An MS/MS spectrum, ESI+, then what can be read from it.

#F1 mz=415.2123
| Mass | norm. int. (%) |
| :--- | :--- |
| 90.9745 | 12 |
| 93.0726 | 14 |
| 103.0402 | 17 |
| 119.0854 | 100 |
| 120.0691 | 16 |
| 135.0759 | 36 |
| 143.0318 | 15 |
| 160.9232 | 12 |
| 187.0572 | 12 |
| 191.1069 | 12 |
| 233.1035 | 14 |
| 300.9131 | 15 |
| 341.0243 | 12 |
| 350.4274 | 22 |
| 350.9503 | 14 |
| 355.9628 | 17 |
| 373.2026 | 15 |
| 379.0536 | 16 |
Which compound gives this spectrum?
Tentative composition C24H31O6+. Some main peaks are unassigned, so the spectrum may be mixed. It comes off at 4.0 min.

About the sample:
Study organism: Homo sapiens
Acquired on: maXis
Preparation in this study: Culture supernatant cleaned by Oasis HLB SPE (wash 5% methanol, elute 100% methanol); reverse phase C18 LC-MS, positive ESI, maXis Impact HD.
Strain: Propionibacterium acnes HL025PA2
Material: culture supernatant
Extract: SPE, 100% methanol elution
Method: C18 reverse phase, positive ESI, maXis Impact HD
Setting: anaerobic
Medium: tryptic soy broth
Data set: HMP cultures full set
Keywords: bacteria, cultures, gut
MassIVE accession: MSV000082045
